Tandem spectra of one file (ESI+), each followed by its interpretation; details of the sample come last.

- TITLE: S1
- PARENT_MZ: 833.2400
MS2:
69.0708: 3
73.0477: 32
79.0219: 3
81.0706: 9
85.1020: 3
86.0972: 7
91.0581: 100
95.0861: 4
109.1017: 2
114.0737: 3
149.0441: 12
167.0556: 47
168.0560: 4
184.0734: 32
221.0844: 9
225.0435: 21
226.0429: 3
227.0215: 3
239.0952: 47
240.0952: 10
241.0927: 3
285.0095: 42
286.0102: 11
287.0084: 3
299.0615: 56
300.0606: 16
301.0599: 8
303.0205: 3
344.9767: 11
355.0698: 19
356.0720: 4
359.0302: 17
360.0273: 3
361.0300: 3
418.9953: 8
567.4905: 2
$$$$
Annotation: Likely siloxane background ion. Observed at 19.9 min.

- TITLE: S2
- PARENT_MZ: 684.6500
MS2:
55.0552: 6 (C4H7+)
57.0709: 13 (C4H9+)
60.0453: 76 (C2H6NO+)
67.0551: 9 (C5H7+)
69.0708: 16 (C5H9+)
71.0864: 13 (C5H11+)
79.0550: 7 (C6H7+)
81.0707: 13 (C6H9+)
83.0864: 17 (C6H11+)
85.1020: 6 (C6H13+)
86.0608: 9 (C4H8NO+)
93.0705: 8 (C7H9+)
95.0862: 15 (C7H11+)
97.1019: 12 (C7H13+)
107.0862: 3
109.1021: 10 (C8H13+)
111.1175: 5 (C8H15+)
121.1019: 7
135.1171: 6 (C10H15+)
264.2686: 17 (C18H34N+)
266.2846: 8 (C18H36N+)
278.2845: 28 (C19H36N+)
279.2893: 6
282.2800: 19 (C18H36NO+)
284.2955: 3
296.2950: 50 (C19H38NO+)
297.2981: 13
300.2912: 3
314.3055: 12 (C19H40NO2+)
415.4041: 7
417.4215: 7
427.4035: 3
429.4226: 10
653.6352: 100
654.6382: 52
655.6520: 3
$$$$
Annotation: Tentatively the lipid Cer 42:0;O4 (C42H85NO5, [M+H]+). Observed at 19.8 min.

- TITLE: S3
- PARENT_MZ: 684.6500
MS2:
60.0453: 5 (C2H6NO+)
69.0706: 2
83.0862: 2
95.0862: 2
109.1018: 2
333.2919: 3
653.6347: 14
654.6389: 10
655.6506: 100
656.6539: 52
657.6573: 13
$$$$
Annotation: Tentatively the lipid Cer 42:0;O4 (C42H85NO5, [M+H]+). Observed at 19.8 min.

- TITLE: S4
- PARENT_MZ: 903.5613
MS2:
91.0584: 14
167.0557: 10 (C5H11O6+)
184.0733: 8
239.0946: 8 (C13H11N4O+)
299.0629: 10
359.0290: 10
451.2130: 7
459.2199: 10
460.2236: 13 (C27H30N3O4+)
461.2279: 10 (C36H29+)
465.2287: 15
466.2354: 14 (C26H32N3O5+)
473.2329: 16
474.2383: 7
487.2474: 7 (C26H35N2O7+)
493.2655: 19
494.2694: 10
503.2451: 64
504.2484: 26
515.2468: 15
519.2375: 12
520.2448: 8 (C29H34N3O6+)
521.2557: 33
522.2599: 13
523.2396: 8
537.2508: 76 (C32H33N4O4+)
538.2574: 100 (C29H36N3O7+)
539.2608: 38
540.2625: 7
547.2268: 19 (C34H31N2O5+)
548.2319: 10 (C34H32N2O5+•)
565.2458: 45 (C33H33N4O5+)
566.2497: 25
575.2652: 20
581.2792: 9 (C34H37N4O5+)
607.2562: 12 (C35H35N4O6+)
$$$$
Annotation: [M+H]+ of C55H74N4O7; a weak lead is C=Cc1c(C)c2cc3nc(c4c5nc(cc6[nH]c(cc1[nH]2)c(C)c6CC)C(C)=C5C(=O)OC4(O)C(=O)OC)C(CCC(=O)OCC=C(C)CCCC(C)CCCC(C)CCCC(C)C)C3C or something close to it. Likely class: Tetrapyrroles and derivatives. This scan alone may not settle the call. Observed at 19.8 min.
Structure candidates for C55H74N4O7 [M+H]+, most likely first: C=Cc1c(C)c2cc3nc(c4c5nc(cc6[nH]c(cc1[nH]2)c(C)c6CC)C(C)=C5C(=O)OC4(O)C(=O)OC)C(CCC(=O)OCC=C(C)CCCC(C)CCCC(C)CCCC(C)C)C3C 0.55; none of these 0.45

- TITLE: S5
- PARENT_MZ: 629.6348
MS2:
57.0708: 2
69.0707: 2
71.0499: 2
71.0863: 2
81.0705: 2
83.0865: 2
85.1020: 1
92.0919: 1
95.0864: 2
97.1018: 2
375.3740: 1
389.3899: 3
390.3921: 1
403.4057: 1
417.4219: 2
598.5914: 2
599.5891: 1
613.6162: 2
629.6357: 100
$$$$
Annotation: Formula candidates: C42H81N2O+ (85% of fragment height). If right, neutral C42H80N2O, [M+H]+. Under C42H81N2O+: peaks explained: 599.5891 C40H75N2O+, 417.4219 C28H53N2+, 403.4057 C27H51N2+, 389.3899 C26H49N2+, 375.3740 C25H47N2+, 97.1018 C7H13+, 95.0864 C7H11+, 85.1020 C6H13+, 83.0865 C6H11+, 81.0705 C6H9+, 71.0863 C5H11+, 71.0499 C4H7O+, 69.0707 C5H9+, 57.0708 C4H9+. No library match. Observed at 19.8 min.

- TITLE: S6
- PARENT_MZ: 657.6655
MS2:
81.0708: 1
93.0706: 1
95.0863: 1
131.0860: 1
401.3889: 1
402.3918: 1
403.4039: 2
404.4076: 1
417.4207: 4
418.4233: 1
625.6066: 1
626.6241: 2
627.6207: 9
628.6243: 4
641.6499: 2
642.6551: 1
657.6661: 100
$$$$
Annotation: Neutral losses: CH5N to 626.6241. Small ions: 131.0860 C10H11+, 95.0863 C7H11+, 93.0706 C7H9+, 81.0708 C6H9+. No formula scored well. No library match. Observed at 19.8 min.

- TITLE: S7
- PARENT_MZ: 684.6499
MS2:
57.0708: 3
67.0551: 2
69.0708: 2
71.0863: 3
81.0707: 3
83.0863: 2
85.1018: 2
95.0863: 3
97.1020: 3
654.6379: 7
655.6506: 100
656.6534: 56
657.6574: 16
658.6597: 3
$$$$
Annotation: Tentatively the lipid Cer 42:0;O4 (C42H85NO5, [M+H]+). Observed at 19.8 min.

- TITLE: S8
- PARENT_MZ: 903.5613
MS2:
69.0707: 10 (C5H9+)
73.0475: 15
91.0581: 42
95.0860: 8 (C7H11+)
167.0557: 18 (C5H11O6+)
225.0446: 15
239.0948: 21 (C15H13NO2+•)
285.0092: 18
299.0620: 19
359.0290: 21
459.2190: 10
460.2263: 20
461.2304: 10
465.2292: 18
466.2352: 15 (C26H32N3O5+)
473.2330: 20 (C30H33O5+)
492.2527: 8
493.2612: 22
494.2669: 13 (C28H36N3O5+)
503.2445: 67
504.2466: 32
515.2422: 12 (C30H33N3O5+•)
519.2401: 9
521.2558: 44
522.2588: 17
523.2370: 11 (C31H31N4O4+)
537.2503: 73 (C32H33N4O4+)
538.2567: 100 (C29H36N3O7+)
539.2608: 45
547.2393: 16 (C35H33NO5+•)
548.2294: 12 (C29H32N4O7+•)
565.2452: 53 (C33H33N4O5+)
566.2476: 28
567.2535: 8
575.2679: 15 (C35H35N4O4+)
607.2549: 9 (C35H35N4O6+)
$$$$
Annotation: [M+H]+ of C55H74N4O7; a weak lead is C=Cc1c(C)c2cc3nc(c4c5nc(cc6[nH]c(cc1[nH]2)c(C)c6CC)C(C)=C5C(=O)OC4(O)C(=O)OC)C(CCC(=O)OCC=C(C)CCCC(C)CCCC(C)CCCC(C)C)C3C or something close to it. Likely class: Tetrapyrroles and derivatives. Observed at 19.8 min.
Structure candidates for C55H74N4O7 [M+H]+, most likely first: C=Cc1c(C)c2cc3nc(c4c5nc(cc6[nH]c(cc1[nH]2)c(C)c6CC)C(C)=C5C(=O)OC4(O)C(=O)OC)C(CCC(=O)OCC=C(C)CCCC(C)CCCC(C)CCCC(C)C)C3C 0.56; none of these 0.44

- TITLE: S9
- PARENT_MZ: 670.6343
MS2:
56.0504: 5 (C3H6N+)
57.0708: 10 (C4H9+)
60.0453: 100 (C2H6NO+)
67.0551: 11 (C5H7+)
69.0708: 12 (C5H9+)
71.0864: 11 (C5H11+)
79.0549: 6 (C6H7+)
81.0707: 15 (C6H9+)
83.0863: 13 (C6H11+)
85.1022: 9 (C6H13+)
86.0608: 11 (C4H8NO+)
93.0705: 8 (C7H9+)
95.0862: 16 (C7H11+)
97.1020: 13 (C7H13+)
107.0861: 6 (C8H11+)
109.1018: 7 (C8H13+)
121.1016: 8
135.1172: 6 (C10H15+)
264.2686: 12 (C18H34N+)
266.2852: 12 (C18H36N+)
278.2843: 50 (C19H36N+)
279.2626: 10
279.2915: 6
282.2794: 24 (C18H36NO+)
283.2831: 6
284.2953: 8 (C18H38NO+)
296.2954: 64 (C19H38NO+)
297.2982: 15
314.3062: 19 (C19H40NO2+)
415.4048: 46
416.4091: 13
417.4213: 17
638.6219: 13
639.6209: 40
640.6296: 38
653.6361: 6
$$$$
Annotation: Likely the lipid Cer 41:0;O4 (C41H83NO5, [M+H]+). Observed at 19.8 min.

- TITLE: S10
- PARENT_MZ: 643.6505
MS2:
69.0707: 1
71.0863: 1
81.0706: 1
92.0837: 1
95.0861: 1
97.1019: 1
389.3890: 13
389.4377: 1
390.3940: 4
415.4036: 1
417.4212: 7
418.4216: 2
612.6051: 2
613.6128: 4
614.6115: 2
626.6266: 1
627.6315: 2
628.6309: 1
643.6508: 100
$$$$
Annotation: Formula candidates: C43H83N2O+ (63% of fragment height). If right, neutral C43H82N2O, [M+H]+. Under C43H83N2O+: fragments: 626.6266 C43H80NO+, 417.4212 C28H53N2+, 389.3890 C26H49N2+, 97.1019 C7H13+, 95.0861 C7H11+, 81.0706 C6H9+, 71.0863 C5H11+, 69.0707 C5H9+. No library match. Observed at 19.8 min.

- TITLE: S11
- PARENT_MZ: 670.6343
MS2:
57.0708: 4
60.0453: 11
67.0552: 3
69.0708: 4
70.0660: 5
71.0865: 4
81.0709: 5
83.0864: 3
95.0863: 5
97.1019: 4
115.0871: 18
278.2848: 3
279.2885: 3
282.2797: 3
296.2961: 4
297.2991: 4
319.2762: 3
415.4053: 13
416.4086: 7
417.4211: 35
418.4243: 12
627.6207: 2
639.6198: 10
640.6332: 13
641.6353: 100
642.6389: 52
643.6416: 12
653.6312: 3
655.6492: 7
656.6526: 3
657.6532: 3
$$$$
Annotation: Composition C41H84NO5+; not identified further. This scan alone may not settle the call. Observed at 19.8 min.

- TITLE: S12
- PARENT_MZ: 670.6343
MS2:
57.0708: 4
60.0453: 35 (C2H6NO+)
67.0551: 3
69.0707: 7 (C5H9+)
71.0865: 5 (C5H11+)
79.0549: 3
81.0708: 6 (C6H9+)
83.0863: 5 (C6H11+)
85.1018: 3
86.0608: 5 (C4H8NO+)
90.0557: 2
93.0706: 4
95.0861: 5 (C7H11+)
97.1018: 4
109.1018: 3
121.1017: 3
264.2704: 4 (C18H34N+)
266.2841: 4
278.2844: 16 (C19H36N+)
279.2672: 3
279.2895: 3
282.2796: 7 (C18H36NO+)
284.2957: 3
296.2951: 25 (C19H38NO+)
297.2986: 6
314.3060: 6 (C19H40NO2+)
415.4046: 20
416.4074: 7
417.4205: 25
418.4231: 3
638.6265: 5
639.6208: 17
640.6319: 15
641.6349: 100
653.6336: 3
655.6530: 5
$$$$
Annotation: Likely the lipid Cer 41:0;O4 (C41H83NO5, [M+H]+). Observed at 19.8 min.

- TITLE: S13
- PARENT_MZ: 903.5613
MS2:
69.0707: 7 (C5H9+)
184.0733: 10 (C7H10N3O3+)
451.2128: 7
459.2192: 7
460.2286: 10 (C32H30NO2+)
461.2302: 8
465.2287: 17
466.2347: 14 (C26H32N3O5+)
473.2339: 15
474.2355: 6
492.2503: 9 (C28H34N3O5+)
493.2634: 19
494.2668: 12 (C28H36N3O5+)
503.2453: 68
504.2475: 29
515.2441: 12
519.2388: 10
520.2493: 9 (C34H34NO4+)
521.2556: 39
522.2614: 15
523.2437: 7 (C29H35N2O7+)
531.2405: 11
537.2504: 84 (C32H33N4O4+)
538.2571: 100 (C29H36N3O7+)
539.2606: 34
547.2284: 23
548.2342: 11 (C34H32N2O5+•)
563.2678: 9 (C34H35N4O4+)
565.2458: 60 (C33H33N4O5+)
566.2502: 28
575.2639: 14 (C32H37N3O7+•)
576.2689: 8
579.2625: 6 (C34H35N4O5+)
581.2740: 8
607.2542: 16
625.2673: 9 (C35H37N4O7+)
$$$$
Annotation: [M+H]+ of C55H74N4O7; a weak lead is C=Cc1c(C)c2cc3nc(c4c5nc(cc6[nH]c(cc1[nH]2)c(C)c6CC)C(C)=C5C(=O)OC4(O)C(=O)OC)C(CCC(=O)OCC=C(C)CCCC(C)CCCC(C)CCCC(C)C)C3C or something close to it. Likely class: Tetrapyrroles and derivatives. Observed at 19.9 min.
Structure candidates for C55H74N4O7 [M+H]+, most likely first: C=Cc1c(C)c2cc3nc(c4c5nc(cc6[nH]c(cc1[nH]2)c(C)c6CC)C(C)=C5C(=O)OC4(O)C(=O)OC)C(CCC(=O)OCC=C(C)CCCC(C)CCCC(C)CCCC(C)C)C3C 0.59; none of these 0.41

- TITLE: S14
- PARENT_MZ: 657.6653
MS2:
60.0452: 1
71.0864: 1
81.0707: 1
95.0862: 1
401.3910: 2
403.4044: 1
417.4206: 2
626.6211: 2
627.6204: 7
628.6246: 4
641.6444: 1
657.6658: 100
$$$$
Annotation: Small ions: 95.0862 C7H11+, 81.0707 C6H9+, 71.0864 C5H11+, 60.0452 C2H6NO+. No formula scored well. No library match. Observed at 19.8 min.

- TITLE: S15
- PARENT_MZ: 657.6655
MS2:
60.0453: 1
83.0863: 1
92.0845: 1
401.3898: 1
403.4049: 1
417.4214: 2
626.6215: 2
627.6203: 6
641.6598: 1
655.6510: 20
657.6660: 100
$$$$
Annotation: Formula candidates: C44H85N2O+ (79% of fragment height). Under C44H85N2O+: assigned ions: 627.6203 C42H79N2O+, 417.4214 C28H53N2+, 403.4049 C27H51N2+, 401.3898 C27H49N2+. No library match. Observed at 19.8 min.

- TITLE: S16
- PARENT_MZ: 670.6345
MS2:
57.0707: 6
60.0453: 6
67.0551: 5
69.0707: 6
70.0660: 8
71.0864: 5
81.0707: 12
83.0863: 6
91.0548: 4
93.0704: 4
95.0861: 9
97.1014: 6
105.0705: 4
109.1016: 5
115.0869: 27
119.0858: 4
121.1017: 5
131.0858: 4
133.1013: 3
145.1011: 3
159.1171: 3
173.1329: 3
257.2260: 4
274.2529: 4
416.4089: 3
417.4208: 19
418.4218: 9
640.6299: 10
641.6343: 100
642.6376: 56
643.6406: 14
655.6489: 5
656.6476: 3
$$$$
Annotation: Composition C41H84NO5+; not identified further. This scan alone may not settle the call. Observed at 19.8 min.

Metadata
Organism: Theonella swinhoei
Instrument: Q Exactive
Preparation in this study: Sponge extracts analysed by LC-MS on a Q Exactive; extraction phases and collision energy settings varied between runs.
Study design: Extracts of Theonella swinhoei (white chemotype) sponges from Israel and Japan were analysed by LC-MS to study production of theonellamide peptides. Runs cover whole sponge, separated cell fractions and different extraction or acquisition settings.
Extract: 3-phase extraction
Title: Theonella swinhoei (white chemotype)
